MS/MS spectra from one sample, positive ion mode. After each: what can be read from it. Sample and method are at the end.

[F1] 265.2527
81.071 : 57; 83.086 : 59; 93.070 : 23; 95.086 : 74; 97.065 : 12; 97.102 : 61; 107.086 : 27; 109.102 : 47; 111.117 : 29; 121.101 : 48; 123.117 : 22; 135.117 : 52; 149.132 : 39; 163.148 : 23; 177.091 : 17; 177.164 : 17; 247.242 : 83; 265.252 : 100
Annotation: Composition C18H33O+; not identified further. Likely class: Fatty Acyls. (p = 1.00). Retention time: 21.9 min.
Peak formulas, by exact mass: 81.071 = C6H9+ | 83.086 = C6H11+ | 93.070 = C7H9+ | 95.086 = C7H11+ | 97.065 = C6H9O+ | 97.102 = C7H13+ | 107.086 = C8H11+ | 109.102 = C8H13+ | 111.117 = C8H15+ | 121.101 = C9H13+ | 123.117 = C9H15+ | 135.117 = C10H15+ | 149.132 = C11H17+ | 163.148 = C12H19+ | 177.164 = C13H21+ loss of C5H12O | 265.252 = C18H33O+ (precursor)

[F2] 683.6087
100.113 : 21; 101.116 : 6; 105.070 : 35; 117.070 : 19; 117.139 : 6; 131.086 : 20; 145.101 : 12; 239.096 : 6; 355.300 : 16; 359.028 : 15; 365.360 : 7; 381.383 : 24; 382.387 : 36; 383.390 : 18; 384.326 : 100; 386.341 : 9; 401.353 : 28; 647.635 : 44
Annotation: Losses from the precursor: HCl to 647.635. Low-mass fragments fit 131.086 C10H11+, 117.139 C6H17N2+, 117.070 C9H9+, 105.070 C8H9+, 100.113 C6H14N+. No confident formula. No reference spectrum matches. Retention time: 21.9 min.

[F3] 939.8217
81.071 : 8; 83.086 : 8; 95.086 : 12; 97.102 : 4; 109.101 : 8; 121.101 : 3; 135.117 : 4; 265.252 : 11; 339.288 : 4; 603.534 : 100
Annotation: Low-mass fragments fit 109.101 C8H13+, 95.086 C7H11+, 83.086 C6H11+, 81.071 C6H9+. No confident formula. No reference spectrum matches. Retention time: 21.9 min.

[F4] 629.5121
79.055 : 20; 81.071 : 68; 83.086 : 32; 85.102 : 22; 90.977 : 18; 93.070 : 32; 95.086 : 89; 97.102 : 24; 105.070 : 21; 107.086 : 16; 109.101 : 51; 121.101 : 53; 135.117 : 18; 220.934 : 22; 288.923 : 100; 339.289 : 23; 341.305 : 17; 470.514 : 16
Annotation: Low-mass fragments fit 121.101 C9H13+, 109.101 C8H13+, 107.086 C8H11+, 105.070 C8H9+, 97.102 C7H13+, 95.086 C7H11+, 93.070 C7H9+, 83.086 C6H11+, 81.071 C6H9+. No confident formula. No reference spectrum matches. Retention time: 21.9 min.

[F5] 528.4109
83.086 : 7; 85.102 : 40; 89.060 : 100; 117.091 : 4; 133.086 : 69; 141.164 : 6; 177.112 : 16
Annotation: [M+NH4]+ of C26H54O9; a weak lead is CCCCCCCCCCOCCOCCOCCOCCOCCOCCOCCOCCO or something close to it. Likely class: Organooxygen compounds. (p = 0.52). Retention time: 21.9 min.
Peak formulas, by exact mass: 83.086 = C6H11+ | 85.102 = C6H13+ | 89.060 = C4H9O2+ | 133.086 = C6H13O3+ | 141.164 = C10H21+
Chance of each structure for C26H54O9 [M+NH4]+: CCCCCCCCCCOCCOCCOCCOCCOCCOCCOCCOCCO 0.47 | CC(C)CCCCCCCOCCOCCOCCOCCOCCOCCOCCOCCO 0.08 | CCCCCC(CCC)COCCOCCOCCOCCOCCOCCOCCOCCO 0.04 | something else 0.41

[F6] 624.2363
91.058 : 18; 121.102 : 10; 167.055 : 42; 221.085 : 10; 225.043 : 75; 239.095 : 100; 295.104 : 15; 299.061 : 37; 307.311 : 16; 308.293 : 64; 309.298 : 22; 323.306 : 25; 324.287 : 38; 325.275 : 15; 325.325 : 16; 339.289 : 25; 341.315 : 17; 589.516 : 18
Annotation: Low-mass fragments fit 121.102 C9H13+. No confident formula. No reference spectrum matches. Retention time: 22.0 min.

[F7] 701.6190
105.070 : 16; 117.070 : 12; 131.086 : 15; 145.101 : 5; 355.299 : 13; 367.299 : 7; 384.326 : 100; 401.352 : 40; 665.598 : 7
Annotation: Tentative composition C44H81N2O4+. Likely class: Fatty Acyls. (p = 0.67). Retention time: 22.0 min.
Peak formulas, by exact mass: 105.070 = C8H9+ | 117.070 = C9H9+ | 131.086 = C10H11+ | 145.101 = C11H13+
Chance of each structure for C44H80N2O4 [M+H]+: CCCCCCC(O)CCCCCCCCCCC(=O)NCc1cccc(CNC(=O)CCCCCCCCCCC(O)CCCCCC)c1 0.42 | something else 0.58

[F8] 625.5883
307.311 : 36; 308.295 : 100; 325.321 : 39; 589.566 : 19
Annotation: Composition C38H77N2O4+; not identified further. Retention time: 22.0 min.

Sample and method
Species: Homo sapiens
Acquired on: Exactive (Thermo Scientific)
Sample: material: hepatoma cells; extract: chloroform/methanol; treatment: untreated control; strain: HepG2
Study: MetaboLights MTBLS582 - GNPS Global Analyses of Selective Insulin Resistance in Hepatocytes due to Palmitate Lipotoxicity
